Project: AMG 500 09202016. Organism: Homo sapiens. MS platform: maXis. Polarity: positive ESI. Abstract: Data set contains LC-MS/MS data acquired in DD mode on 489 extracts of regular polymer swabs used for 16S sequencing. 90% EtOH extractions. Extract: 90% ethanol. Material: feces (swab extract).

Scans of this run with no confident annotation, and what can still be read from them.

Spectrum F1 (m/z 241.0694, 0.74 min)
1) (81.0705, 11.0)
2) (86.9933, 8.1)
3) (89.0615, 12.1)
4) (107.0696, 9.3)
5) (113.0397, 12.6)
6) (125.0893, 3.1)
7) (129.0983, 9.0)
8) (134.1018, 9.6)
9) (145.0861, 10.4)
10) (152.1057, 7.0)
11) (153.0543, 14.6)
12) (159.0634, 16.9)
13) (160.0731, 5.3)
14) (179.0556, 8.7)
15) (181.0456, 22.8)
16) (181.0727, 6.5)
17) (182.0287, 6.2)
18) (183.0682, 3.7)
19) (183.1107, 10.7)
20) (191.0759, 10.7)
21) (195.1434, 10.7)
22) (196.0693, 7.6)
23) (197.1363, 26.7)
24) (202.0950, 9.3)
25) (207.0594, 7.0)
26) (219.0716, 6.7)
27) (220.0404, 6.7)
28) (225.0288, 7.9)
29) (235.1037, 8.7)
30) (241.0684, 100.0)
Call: The ion is C9H14NaO6+. A better scan would help confirm this.

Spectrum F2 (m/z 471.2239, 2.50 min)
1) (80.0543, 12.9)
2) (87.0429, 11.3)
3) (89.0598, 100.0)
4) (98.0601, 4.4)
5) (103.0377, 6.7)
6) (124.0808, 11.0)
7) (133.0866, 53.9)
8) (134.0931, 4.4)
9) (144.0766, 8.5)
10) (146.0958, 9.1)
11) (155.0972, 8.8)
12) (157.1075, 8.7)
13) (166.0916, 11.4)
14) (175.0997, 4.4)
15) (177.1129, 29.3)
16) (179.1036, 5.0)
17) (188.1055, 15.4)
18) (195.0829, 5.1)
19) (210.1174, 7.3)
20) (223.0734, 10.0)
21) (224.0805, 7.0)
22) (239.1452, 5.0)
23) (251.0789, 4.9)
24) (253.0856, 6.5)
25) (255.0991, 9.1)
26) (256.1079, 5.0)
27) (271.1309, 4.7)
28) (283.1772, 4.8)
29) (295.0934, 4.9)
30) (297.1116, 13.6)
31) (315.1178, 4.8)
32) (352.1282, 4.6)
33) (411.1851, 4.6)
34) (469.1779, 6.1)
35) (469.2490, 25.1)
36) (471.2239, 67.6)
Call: Small ions: 144.0766 C5H10N3O2+, 133.0866 C6H13O3+, 89.0598 C4H9O2+.

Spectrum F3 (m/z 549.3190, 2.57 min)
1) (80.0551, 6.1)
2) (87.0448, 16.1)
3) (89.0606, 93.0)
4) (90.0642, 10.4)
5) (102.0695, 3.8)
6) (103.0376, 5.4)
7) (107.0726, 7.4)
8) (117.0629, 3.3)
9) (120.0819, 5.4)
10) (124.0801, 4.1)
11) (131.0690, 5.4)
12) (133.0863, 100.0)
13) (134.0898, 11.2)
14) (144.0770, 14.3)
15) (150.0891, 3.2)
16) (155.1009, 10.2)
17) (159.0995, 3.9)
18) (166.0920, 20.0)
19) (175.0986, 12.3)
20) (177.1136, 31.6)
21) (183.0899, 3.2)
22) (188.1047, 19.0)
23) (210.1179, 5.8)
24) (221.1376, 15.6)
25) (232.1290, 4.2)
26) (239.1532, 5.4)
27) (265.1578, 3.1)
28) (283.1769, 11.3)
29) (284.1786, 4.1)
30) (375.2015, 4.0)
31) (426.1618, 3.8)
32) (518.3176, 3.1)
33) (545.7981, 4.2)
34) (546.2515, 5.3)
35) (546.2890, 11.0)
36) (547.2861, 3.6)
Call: Small ions: 120.0819 C8H10N+, 89.0606 C4H9O2+, 87.0448 C4H7O2+.

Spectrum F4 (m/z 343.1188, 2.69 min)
1) (82.0750, 7.8)
2) (95.0792, 8.9)
3) (107.0491, 100.0) <C7H7O+>
4) (108.0478, 10.3)
5) (123.1204, 7.8)
6) (130.0875, 7.5)
7) (139.1139, 12.3)
8) (149.0594, 9.8) <C9H9O2+>
9) (156.0791, 8.9)
10) (177.0541, 15.3) <C10H9O3+>
11) (178.0582, 15.5)
12) (191.0735, 7.8)
13) (191.1380, 8.7)
14) (197.1045, 8.9)
15) (198.0786, 7.3)
16) (201.1618, 9.8)
17) (219.0646, 28.3) <C12H11O4+>
18) (220.0699, 7.8)
19) (222.0929, 8.2)
20) (229.0094, 7.3)
21) (234.1292, 11.0)
22) (237.0768, 35.8) <C12H13O5+>
23) (238.0840, 21.9) <C12H14O5+•>
24) (253.0484, 8.4)
25) (254.1629, 7.3)
26) (281.1394, 17.3)
27) (291.2019, 9.1)
28) (295.1905, 9.8)
29) (296.1402, 9.8)
30) (315.0795, 8.2)
31) (323.0771, 7.8)
32) (326.2316, 8.2)
33) (334.1635, 7.5)
34) (341.0661, 7.8)
35) (341.1570, 72.4)
36) (343.1200, 10.5) <C19H19O6+ (precursor)>
Call: Likely formula C19H18O6 ([M+H]+, ion C19H19O6+). A better scan would help confirm this. (p = 0.77)

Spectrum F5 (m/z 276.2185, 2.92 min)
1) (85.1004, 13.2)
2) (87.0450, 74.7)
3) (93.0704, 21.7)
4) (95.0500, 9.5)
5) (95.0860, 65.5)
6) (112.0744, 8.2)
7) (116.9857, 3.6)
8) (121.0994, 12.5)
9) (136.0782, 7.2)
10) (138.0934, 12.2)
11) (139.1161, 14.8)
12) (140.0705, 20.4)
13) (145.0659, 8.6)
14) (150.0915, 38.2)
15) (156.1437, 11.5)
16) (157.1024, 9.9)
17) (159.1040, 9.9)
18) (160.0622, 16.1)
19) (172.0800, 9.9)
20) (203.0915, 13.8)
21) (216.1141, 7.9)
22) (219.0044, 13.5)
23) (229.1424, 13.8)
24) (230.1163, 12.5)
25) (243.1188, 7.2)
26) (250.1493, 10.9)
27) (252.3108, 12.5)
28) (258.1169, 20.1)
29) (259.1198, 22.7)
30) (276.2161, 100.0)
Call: Candidate ion formulas, none certain: C14H30NO4+, score 0.14. Small ions: 87.0450 C4H7O2+, 85.1004 C6H13+.

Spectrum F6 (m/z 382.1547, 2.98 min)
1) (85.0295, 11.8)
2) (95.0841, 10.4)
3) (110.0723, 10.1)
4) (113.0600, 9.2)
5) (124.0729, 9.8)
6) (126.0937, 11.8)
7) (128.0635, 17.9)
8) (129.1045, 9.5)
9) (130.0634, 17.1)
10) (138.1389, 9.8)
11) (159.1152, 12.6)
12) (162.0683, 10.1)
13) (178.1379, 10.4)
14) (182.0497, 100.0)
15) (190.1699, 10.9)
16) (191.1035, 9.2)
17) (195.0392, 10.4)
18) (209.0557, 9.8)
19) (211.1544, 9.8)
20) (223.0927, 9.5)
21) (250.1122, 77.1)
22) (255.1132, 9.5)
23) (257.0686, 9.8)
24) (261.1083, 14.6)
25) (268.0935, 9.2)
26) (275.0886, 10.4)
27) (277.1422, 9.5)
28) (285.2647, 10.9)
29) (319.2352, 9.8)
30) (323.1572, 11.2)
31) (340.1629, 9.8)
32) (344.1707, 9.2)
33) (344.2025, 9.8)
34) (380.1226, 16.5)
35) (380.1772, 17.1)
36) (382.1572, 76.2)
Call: Precursor loses C5H8O4 to 250.1122. Small ions: 85.0295 C4H5O2+.

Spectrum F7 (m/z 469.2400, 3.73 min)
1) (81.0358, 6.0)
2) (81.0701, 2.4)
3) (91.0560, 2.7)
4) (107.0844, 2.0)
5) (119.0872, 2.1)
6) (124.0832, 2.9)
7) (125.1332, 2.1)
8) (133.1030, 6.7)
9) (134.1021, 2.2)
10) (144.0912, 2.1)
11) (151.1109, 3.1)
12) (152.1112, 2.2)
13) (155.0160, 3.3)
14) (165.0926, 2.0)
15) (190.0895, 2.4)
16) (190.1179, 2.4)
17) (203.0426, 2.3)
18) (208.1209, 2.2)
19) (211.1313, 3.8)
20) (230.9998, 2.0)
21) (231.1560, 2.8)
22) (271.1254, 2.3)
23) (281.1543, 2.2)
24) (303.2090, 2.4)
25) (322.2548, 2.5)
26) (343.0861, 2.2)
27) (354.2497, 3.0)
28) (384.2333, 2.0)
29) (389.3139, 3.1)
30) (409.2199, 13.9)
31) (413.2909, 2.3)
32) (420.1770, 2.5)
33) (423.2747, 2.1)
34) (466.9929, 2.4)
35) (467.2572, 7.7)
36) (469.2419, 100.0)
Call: Precursor loses C2H4O2 to 409.2199. Small ions: 165.0926 C10H13O2+, 125.1332 C9H17+, 81.0701 C6H9+.

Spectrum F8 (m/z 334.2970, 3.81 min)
1) (75.0408, 1.4)
2) (84.0821, 1.4)
3) (85.1053, 2.2)
4) (88.0703, 2.3)
5) (95.0861, 5.7) <C7H11+>
6) (96.0923, 2.9)
7) (97.1035, 1.9)
8) (102.0926, 3.8) <C5H12NO+>
9) (104.0675, 1.5)
10) (109.1008, 1.7) <C8H13+>
11) (110.1068, 1.3)
12) (118.0862, 1.8) <C5H12NO2+>
13) (133.1018, 3.5) <C10H13+>
14) (137.0470, 1.3)
15) (137.1348, 1.9)
16) (151.1510, 2.7)
17) (152.1522, 1.9)
18) (162.1167, 3.0)
19) (166.1108, 4.4)
20) (177.1625, 1.2)
21) (201.8590, 1.0)
22) (202.1572, 1.8)
23) (212.1703, 1.8)
24) (213.2379, 1.5)
25) (226.0422, 1.1)
26) (242.2475, 28.8) <C15H32NO+ (C3H8O3 lost)>
27) (254.2496, 1.1)
28) (257.1750, 1.6)
29) (273.1886, 1.1)
30) (286.2377, 2.0) <C16H32NO3+ (C2H8O lost)>
31) (286.2738, 6.7) <C17H36NO2+ (CH4O2 lost)>
32) (287.2719, 3.7)
33) (297.2298, 1.2)
34) (332.2757, 2.1)
35) (332.3160, 1.5)
36) (334.2961, 100.0) <C18H40NO4+ (precursor)>
Call: Tentative composition C18H40NO4+. A better scan would help confirm this. (p = 0.78)

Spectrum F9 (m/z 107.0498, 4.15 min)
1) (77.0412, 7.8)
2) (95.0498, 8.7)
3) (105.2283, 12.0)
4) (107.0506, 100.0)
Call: The ion is C7H7O+. A better scan would help confirm this.

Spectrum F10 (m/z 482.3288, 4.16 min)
1) (85.1037, 19.6)
2) (87.0444, 15.3) <C4H7O2+>
3) (89.0607, 61.7)
4) (93.0696, 13.8) <C7H9+>
5) (110.0599, 25.5) <C6H8NO+>
6) (119.0872, 21.9)
7) (121.0654, 34.5) <C8H9O+>
8) (124.0826, 26.8)
9) (131.0658, 17.4)
10) (131.0845, 19.4)
11) (133.0849, 34.3)
12) (135.0843, 22.3)
13) (135.1131, 14.7)
14) (143.0846, 16.2)
15) (145.1022, 41.1) <C11H13+>
16) (146.1018, 15.3)
17) (171.1174, 16.8) <C13H15+>
18) (177.1118, 28.7)
19) (185.1317, 33.2)
20) (199.1479, 12.1) <C15H19+>
21) (201.1637, 13.4) <C15H21+>
22) (206.1093, 11.9) <C16H14+•>
23) (209.1377, 14.9)
24) (213.1628, 27.7)
25) (239.1646, 13.0) <C14H23O3+>
26) (270.2000, 11.7) <C19H26O+•>
27) (305.2489, 11.9) <C20H33O2+>
28) (309.2585, 100.0) <C23H33+>
29) (311.2740, 16.2) <C23H35+>
30) (327.2690, 28.9) <C23H35O+>
31) (337.2524, 29.2) <C24H33O+>
32) (355.2668, 98.7)
33) (356.2668, 26.2)
34) (373.2748, 66.2) <C24H37O3+>
35) (374.2823, 24.5) <C24H38O3+•>
36) (482.3287, 83.0) <C30H44NO4+ (precursor)>
Call: Tentative composition C30H44NO4+. A better scan would help confirm this. (p = 0.68)

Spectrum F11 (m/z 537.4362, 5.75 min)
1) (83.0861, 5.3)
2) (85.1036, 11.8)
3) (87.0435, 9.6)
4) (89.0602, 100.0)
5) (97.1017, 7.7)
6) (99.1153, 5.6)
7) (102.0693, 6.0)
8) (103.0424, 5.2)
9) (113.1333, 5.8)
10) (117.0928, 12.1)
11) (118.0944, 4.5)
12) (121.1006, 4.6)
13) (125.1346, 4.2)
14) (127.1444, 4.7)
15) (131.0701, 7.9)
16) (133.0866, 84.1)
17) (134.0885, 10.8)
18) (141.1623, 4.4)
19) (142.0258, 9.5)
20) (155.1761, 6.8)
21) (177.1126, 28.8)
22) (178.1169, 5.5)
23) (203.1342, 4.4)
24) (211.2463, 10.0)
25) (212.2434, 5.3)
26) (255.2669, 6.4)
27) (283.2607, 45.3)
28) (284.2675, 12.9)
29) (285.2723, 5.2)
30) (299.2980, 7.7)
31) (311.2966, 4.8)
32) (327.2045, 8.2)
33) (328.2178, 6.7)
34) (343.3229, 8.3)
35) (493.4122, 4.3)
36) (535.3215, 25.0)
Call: Small ions: 133.0866 C6H13O3+, 113.1333 C8H17+, 97.1017 C7H13+, 89.0602 C4H9O2+, 87.0435 C4H7O2+, 83.0861 C6H11+.

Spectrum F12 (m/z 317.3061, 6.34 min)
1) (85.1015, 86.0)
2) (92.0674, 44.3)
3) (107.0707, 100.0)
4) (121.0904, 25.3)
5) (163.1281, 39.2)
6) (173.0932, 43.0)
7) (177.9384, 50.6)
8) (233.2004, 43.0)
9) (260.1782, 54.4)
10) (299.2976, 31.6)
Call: Tentative composition C19H41O3+.

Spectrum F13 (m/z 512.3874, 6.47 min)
1) (83.0852, 4.6) <C6H11+>
2) (85.1003, 4.1)
3) (89.0597, 4.9)
4) (95.0856, 10.5) <C7H11+>
5) (97.1018, 3.3)
6) (105.0707, 2.9)
7) (107.0873, 3.5)
8) (110.1066, 2.5)
9) (117.0914, 2.6)
10) (133.0856, 2.4)
11) (141.1290, 3.2)
12) (141.9486, 2.6)
13) (141.9999, 2.3)
14) (142.0264, 100.0)
15) (143.0312, 7.3)
16) (155.0917, 2.6)
17) (164.0850, 3.0)
18) (189.1676, 4.0)
19) (191.0947, 2.6)
20) (203.1787, 3.2)
21) (211.0544, 2.6)
22) (223.1727, 2.6)
23) (225.2257, 3.1)
24) (239.2358, 8.9)
25) (257.2484, 7.7)
26) (274.2327, 2.5)
27) (283.2646, 4.1)
28) (291.2314, 2.9)
29) (299.2567, 3.3)
30) (311.2954, 2.5)
31) (318.7197, 4.0)
32) (337.2660, 2.9)
33) (339.3378, 5.4)
34) (369.3568, 4.8)
35) (369.9349, 2.4)
36) (510.4672, 9.1)
Call: Tentative composition C29H55NO4P+. A better scan would help confirm this. (p = 0.74)

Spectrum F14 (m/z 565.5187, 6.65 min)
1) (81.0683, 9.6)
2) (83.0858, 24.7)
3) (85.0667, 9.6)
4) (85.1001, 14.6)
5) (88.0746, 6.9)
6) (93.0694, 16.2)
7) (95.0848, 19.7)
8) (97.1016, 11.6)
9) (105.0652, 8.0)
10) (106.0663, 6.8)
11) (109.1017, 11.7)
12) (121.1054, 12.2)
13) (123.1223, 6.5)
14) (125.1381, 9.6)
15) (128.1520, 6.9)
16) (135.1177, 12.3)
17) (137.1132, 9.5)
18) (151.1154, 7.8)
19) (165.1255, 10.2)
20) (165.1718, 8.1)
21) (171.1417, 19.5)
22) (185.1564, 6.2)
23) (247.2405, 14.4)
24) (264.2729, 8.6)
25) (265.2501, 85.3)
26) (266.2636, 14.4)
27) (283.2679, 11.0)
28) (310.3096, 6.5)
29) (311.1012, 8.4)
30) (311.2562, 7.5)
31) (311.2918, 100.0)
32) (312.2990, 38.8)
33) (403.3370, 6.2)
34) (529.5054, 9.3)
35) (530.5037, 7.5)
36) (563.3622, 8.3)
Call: The ion is C36H69O4+. A better scan would help confirm this.

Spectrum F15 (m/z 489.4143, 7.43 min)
1) (83.0869, 3.9)
2) (89.0607, 6.9)
3) (97.0641, 6.7) <C6H9O+>
4) (107.0687, 4.4)
5) (113.1293, 6.4)
6) (122.0605, 2.5)
7) (130.0809, 3.1)
8) (133.0868, 3.7)
9) (154.1216, 3.9)
10) (165.0905, 14.4) <C10H13O2+>
11) (171.0701, 4.5)
12) (185.1532, 2.7)
13) (203.1856, 2.0)
14) (283.2672, 3.2)
15) (291.2525, 4.7) <C16H35O4+>
16) (311.2660, 2.2)
17) (311.2945, 3.5)
18) (314.2840, 3.0)
19) (323.2564, 2.1)
20) (337.9227, 3.6)
21) (339.3252, 100.0) <C22H43O2+>
22) (340.3275, 21.1)
23) (363.2618, 2.1)
24) (414.3761, 2.7)
25) (452.2234, 2.7)
26) (472.4024, 2.3)
27) (487.3336, 2.5)
28) (487.3612, 3.2)
Call: Likely formula C28H56O6 ([M+H]+, ion C28H57O6+). (p = 0.90).
Chance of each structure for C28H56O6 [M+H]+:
CCCCCCCCCCCCCCCCCCCC(=O)OCCOCCOCCOCCO (in silico) (14%)
CCCCCCCCC=CCCCCCCCCOCCOCCOCCOCCOCCO (3%)
other (83%)

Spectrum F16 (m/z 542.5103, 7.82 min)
1) (79.0544, 4.4) <C6H7+>
2) (83.0847, 4.0) <C6H11+>
3) (93.0709, 6.0) <C7H9+>
4) (95.0891, 3.1)
5) (119.0846, 8.0)
6) (121.1002, 6.2)
7) (133.1020, 5.2) <C10H13+>
8) (142.0266, 6.5)
9) (146.1037, 4.0)
10) (147.1168, 6.4) <C11H15+>
11) (159.1210, 3.9)
12) (161.1346, 5.5)
13) (171.1170, 4.3) <C13H15+>
14) (213.1765, 3.4)
15) (215.1061, 3.1)
16) (238.2508, 7.0)
17) (239.2547, 5.5)
18) (240.2684, 7.7) <C16H34N+>
19) (243.2140, 3.8)
20) (252.2612, 10.4)
21) (253.2755, 3.0)
22) (254.2471, 4.4) <C16H32NO+>
23) (257.2733, 3.7)
24) (270.2775, 24.6)
25) (271.2838, 7.8)
26) (286.2695, 4.8)
27) (302.3074, 3.5)
28) (311.2633, 3.3)
29) (476.4910, 3.4)
30) (506.4946, 21.1) <C33H64NO2+ (2 H2O lost)>
31) (507.4963, 5.0)
32) (508.5148, 5.7)
33) (524.5030, 100.0) <C33H66NO3+ (H2O lost)>
34) (525.5125, 21.4)
35) (539.4749, 7.1)
36) (542.5157, 42.7) <C33H68NO4+ (precursor)>
Call: Likely formula C33H67NO4 ([M+H]+, ion C33H68NO4+). A better scan would help confirm this. (p = 0.90)
